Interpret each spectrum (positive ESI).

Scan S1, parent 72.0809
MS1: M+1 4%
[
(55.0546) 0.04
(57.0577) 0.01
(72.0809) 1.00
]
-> The ion is C4H10N+. Confidence 1.00. Retention time: 7.3 min. Energy setting: 30.
Assigned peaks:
  m/z 55.0546 C4H7+ (loss of NH3)
  m/z 72.0809 C4H10N+ (precursor)

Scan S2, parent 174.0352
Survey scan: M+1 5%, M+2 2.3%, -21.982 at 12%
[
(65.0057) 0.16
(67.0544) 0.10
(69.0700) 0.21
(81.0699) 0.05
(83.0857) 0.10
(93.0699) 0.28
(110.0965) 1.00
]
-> The ion is C5H13KNOS+. This ion alone may not settle the call. Retention time: 7.3 min. Energy setting: 30.

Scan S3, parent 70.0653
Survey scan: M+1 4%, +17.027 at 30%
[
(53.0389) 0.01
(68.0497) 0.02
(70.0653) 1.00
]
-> The ion is C4H8N+. Retention time: 7.3 min. Energy setting: 30.

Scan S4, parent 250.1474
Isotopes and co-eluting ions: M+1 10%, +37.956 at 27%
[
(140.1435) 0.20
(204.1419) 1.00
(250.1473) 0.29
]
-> [M+H]+ of C11H23NO3S; best candidate, uncertain: (9-amino-9-carboxynonyl)-methyl-oxidosulfanium, C[S+]([O-])CCCCCCCCC(N)C(=O)O. Likely class: Carboxylic acids and derivatives. Confidence 0.51. Retention time: 7.3 min. Energy setting: 30.
Assigned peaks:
  m/z 140.1435 C9H18N+
  m/z 204.1419 C10H22NOS+ (loss of CH2O2)
  m/z 250.1473 C11H24NO3S+ (precursor)
Ranked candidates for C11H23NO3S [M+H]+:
  0.51 (9-amino-9-carboxynonyl)-methyl-oxidosulfanium, C[S+]([O-])CCCCCCCCC(N)C(=O)O
  0.03 N-hydroxyhexahomomethionine, CSCCCCCCCCC(NO)C(=O)O
  0.46 none of these

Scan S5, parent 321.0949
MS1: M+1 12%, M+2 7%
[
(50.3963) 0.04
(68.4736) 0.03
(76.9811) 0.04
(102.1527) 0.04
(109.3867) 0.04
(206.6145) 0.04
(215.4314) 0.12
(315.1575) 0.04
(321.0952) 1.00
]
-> The ion is C11H22KO8+. This ion alone may not settle the call. Retention time: 7.3 min. Energy setting: 30.

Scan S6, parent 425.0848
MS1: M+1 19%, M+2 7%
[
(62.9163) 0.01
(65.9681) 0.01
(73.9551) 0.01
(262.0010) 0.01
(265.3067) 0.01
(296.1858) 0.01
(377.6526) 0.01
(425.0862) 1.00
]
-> The ion is C17H22KO10+. This ion alone may not settle the call. Retention time: 7.3 min. Energy setting: 30.

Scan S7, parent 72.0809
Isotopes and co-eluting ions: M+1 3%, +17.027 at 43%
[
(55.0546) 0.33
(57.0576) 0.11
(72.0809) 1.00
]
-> Likely formula C4H9N ([M+H]+, ion C4H10N+). Confidence 0.92. Retention time: 7.3 min. Energy setting: 30.
Assigned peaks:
  m/z 55.0546 C4H7+ (loss of NH3)
  m/z 72.0809 C4H10N+ (precursor)
Ranked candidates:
  0.25 Pyrrolidine, C1CCNC1 as [M+H]+
  0.05 1-amino-2-methylpropan-2-ol, CC(C)(O)CN as [M+H-H2O]+
  0.70 none of these

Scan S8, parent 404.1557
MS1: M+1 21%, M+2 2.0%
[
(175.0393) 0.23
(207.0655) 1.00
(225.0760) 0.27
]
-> Tentatively Sinapic acid O-glucoside, COc1cc(C=CC(=O)O)cc(OC)c1OC1OC(CO)C(O)C(O)C1O or a related isomer (C17H22O10, [M+NH4]+). Likely class: Organooxygen compounds. Confidence 0.52. Retention time: 7.3 min. Energy setting: 30.
Assigned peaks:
  m/z 175.0393 C10H7O3+
  m/z 207.0655 C11H11O4+
  m/z 225.0760 C11H13O5+
Ranked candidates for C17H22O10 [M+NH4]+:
  0.26 Sinapic acid O-glucoside, COc1cc(C=CC(=O)O)cc(OC)c1OC1OC(CO)C(O)C(O)C1O
  0.26 Sinapoylhexoside, COc1cc(C=CC(=O)OC2OC(CO)C(O)C(O)C2O)cc(OC)c1O
  0.48 none of these

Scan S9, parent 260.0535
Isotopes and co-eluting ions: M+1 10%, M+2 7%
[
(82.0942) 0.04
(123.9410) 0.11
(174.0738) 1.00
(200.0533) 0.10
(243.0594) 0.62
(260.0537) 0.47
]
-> Ion formula probably C6H15NO8P+. A better scan would help confirm this. Retention time: 7.4 min. Energy setting: 30.

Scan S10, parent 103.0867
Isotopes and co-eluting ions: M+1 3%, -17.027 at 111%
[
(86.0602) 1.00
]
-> Likely Gabamide, NCCCC(N)=O (C4H10N2O, [M+H]+). Likely class: Carboxylic acids and derivatives. Confidence 0.79. Retention time: 7.4 min. Energy setting: 30.
Assigned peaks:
  m/z 86.0602 C4H8NO+ (loss of NH3)
Ranked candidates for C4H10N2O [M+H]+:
  0.79 Gabamide, NCCCC(N)=O
  0.21 none of these

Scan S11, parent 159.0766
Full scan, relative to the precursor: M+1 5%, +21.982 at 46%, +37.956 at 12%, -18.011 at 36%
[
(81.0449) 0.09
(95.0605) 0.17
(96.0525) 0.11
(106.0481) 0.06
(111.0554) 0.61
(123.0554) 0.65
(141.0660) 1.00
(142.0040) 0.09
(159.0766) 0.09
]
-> Likely 1-(1H-imidazol-4-yl)propane-1,2,3-triol, OCC(O)C(O)c1c[nH]cn1 (C6H10N2O3, [M+H]+). Likely class: Azoles. Confidence 0.75. Retention time: 7.4 min. Energy setting: 30.
Assigned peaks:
  m/z 81.0449 C4H5N2+ (loss of C2H6O3)
  m/z 95.0605 C5H7N2+ (loss of CH2O2 + H2O)
  m/z 111.0554 C5H7N2O+ (loss of CH4O2)
  m/z 123.0554 C6H7N2O+ (loss of 2 H2O)
  m/z 141.0660 C6H9N2O2+ (loss of H2O)
  m/z 159.0766 C6H11N2O3+ (precursor)
Ranked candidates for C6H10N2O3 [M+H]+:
  0.75 1-(1H-imidazol-4-yl)propane-1,2,3-triol, OCC(O)C(O)c1c[nH]cn1
  0.25 none of these

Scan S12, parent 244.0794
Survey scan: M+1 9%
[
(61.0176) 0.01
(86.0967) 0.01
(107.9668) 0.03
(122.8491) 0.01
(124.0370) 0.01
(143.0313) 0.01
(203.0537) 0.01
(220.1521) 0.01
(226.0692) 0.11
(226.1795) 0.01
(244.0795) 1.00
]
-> Tentatively N-Acetyl-D-Mannosamine, CC(=O)NC(C=O)C(O)C(O)C(O)CO or a related isomer (C8H15NO6, [M+Na]+). Likely class: Organooxygen compounds. Confidence 0.57. Retention time: 7.4 min. Energy setting: 30.
Assigned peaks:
  m/z 86.0967 C5H12N+
  m/z 124.0370 C4H7NNaO2+
  m/z 143.0313 C4H8NaO4+
  m/z 203.0537 C6H12NaO6+ (loss of C2H3N)
  m/z 226.0692 C8H13NNaO5+ (loss of H2O)
  m/z 244.0795 C8H15NNaO6+ (precursor)
Ranked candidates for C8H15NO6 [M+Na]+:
  0.33 N-Acetyl-D-Mannosamine, CC(=O)NC(C=O)C(O)C(O)C(O)CO
  0.09 N-acetylglucosamine, CC(=O)NC1C(O)OC(CO)C(O)C1O
  0.58 none of these

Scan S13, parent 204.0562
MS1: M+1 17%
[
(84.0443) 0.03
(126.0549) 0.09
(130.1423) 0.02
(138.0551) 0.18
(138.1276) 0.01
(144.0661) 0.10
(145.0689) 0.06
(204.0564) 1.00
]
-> Ion formula probably C6H12NaO6+. The selected precursor is its M+1 isotope peak. Retention time: 7.4 min. Energy setting: 30.

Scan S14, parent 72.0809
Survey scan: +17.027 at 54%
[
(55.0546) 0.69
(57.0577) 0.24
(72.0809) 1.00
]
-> Likely formula C4H9N ([M+H]+, ion C4H10N+). Confidence 0.92. Retention time: 7.4 min. Energy setting: 30.
Assigned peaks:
  m/z 55.0546 C4H7+ (loss of NH3)
  m/z 72.0809 C4H10N+ (precursor)
Ranked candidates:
  0.25 Pyrrolidine, C1CCNC1 as [M+H]+
  0.05 1-amino-2-methylpropan-2-ol, CC(C)(O)CN as [M+H-H2O]+
  0.70 none of these

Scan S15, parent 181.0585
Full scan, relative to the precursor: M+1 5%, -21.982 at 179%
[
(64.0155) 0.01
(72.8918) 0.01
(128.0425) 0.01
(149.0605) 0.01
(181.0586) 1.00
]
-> The ion is C6H10N2NaO3+. This ion alone may not settle the call. Retention time: 7.4 min. Energy setting: 30.

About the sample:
Sample origin: Arabidopsis thaliana
Instrument: Thermo Q Exactive HF hybrid Orbitrap
Method: HILIC amide, positive mode
Material: plant tissue
Dataset: Arabidopsis Nit1 knockout metabolomics
